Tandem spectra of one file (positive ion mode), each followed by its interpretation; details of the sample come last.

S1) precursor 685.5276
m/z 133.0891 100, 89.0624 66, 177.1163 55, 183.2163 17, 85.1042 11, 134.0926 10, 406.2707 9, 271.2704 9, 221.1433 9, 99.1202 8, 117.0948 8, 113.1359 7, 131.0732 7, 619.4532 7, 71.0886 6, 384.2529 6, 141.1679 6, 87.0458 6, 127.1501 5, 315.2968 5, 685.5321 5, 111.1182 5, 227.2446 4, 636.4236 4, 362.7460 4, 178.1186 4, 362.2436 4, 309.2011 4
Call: Small ions: 127.1501 C9H19+, 87.0458 C4H7O2+. tR 7.4 min.

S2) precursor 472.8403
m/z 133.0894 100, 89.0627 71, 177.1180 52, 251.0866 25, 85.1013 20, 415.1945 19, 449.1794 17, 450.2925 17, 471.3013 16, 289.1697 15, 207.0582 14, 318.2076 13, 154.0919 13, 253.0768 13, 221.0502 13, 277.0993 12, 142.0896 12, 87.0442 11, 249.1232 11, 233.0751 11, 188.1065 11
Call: Small ions: 87.0442 C4H7O2+, 85.1013 C6H13+. tR 7.3 min.

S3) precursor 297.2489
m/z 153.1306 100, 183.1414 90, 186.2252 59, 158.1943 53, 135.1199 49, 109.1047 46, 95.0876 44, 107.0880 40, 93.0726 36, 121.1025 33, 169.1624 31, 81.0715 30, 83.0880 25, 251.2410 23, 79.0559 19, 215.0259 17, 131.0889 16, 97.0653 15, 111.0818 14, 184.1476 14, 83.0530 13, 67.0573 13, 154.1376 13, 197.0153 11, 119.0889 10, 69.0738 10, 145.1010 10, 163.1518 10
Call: Small ions: 81.0715 C6H9+, 79.0559 C6H7+. tR 7.1 min.

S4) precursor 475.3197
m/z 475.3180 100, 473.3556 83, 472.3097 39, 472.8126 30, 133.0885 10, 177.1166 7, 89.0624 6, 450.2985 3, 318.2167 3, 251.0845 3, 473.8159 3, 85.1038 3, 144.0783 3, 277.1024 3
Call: Tentative composition C27H43N2O5+. The call may need more than this one scan. Some main peaks are unassigned, so the spectrum may be mixed. tR 7.4 min.

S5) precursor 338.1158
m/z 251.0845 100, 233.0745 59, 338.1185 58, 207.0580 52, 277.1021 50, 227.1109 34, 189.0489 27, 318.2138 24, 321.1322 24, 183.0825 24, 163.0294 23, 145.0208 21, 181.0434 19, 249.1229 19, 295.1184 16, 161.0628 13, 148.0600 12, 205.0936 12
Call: Tentative formulas, best first: C15H20N3O4S+ 0.14. tR 7.3 min.

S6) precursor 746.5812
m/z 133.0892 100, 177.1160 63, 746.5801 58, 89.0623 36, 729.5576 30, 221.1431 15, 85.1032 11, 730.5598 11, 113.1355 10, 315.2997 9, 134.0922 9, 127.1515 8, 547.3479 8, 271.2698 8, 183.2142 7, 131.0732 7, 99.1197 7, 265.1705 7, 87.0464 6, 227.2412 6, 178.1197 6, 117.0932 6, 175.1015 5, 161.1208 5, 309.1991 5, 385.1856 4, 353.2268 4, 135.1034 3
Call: Precursor loses NH3 to 729.5576. Small ions: 85.1032 C6H13+. tR 7.3 min.

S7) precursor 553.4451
m/z 133.0889 100, 89.0623 61, 177.1162 41, 85.1034 15, 134.0935 14, 318.2157 10, 183.2149 8, 327.2103 8 = C13H31N2O7+, 340.2288 7, 221.1426 7, 87.0473 6, 371.2375 6 = C15H35N2O8+, 296.2007 6 = C20H26NO+, 340.7276 5, 71.0889 5, 117.0933 5, 113.1362 5, 97.1038 5, 141.1685 5, 127.1509 5, 509.4174 4 = C26H57N2O7+, 178.1167 4, 99.1185 3, 239.1552 3, 107.0751 3, 384.2591 3, 283.1848 3, 504.3415 3
Call: Tentative composition C28H61N2O8+. This ion alone may not settle the call. (p = 0.88). tR 7.5 min.

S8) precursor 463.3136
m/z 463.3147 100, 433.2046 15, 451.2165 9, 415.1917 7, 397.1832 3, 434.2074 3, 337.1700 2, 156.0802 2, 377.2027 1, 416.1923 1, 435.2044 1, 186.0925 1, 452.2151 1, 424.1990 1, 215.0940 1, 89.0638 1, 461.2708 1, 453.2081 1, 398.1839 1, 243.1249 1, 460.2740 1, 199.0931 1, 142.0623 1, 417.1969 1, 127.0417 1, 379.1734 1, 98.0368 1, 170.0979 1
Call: Tentative composition C24H44N2NaO5+. This ion alone may not settle the call. tR 7.2 min.

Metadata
Species: Homo sapiens
MS platform: maXis
Preparation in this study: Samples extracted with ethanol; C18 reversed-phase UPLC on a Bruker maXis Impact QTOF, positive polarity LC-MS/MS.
Method: C18 RP-UPLC maXis Impact positive mode
Material: oral cavity swab
Clinical group: healthy late preterm infant
MassIVE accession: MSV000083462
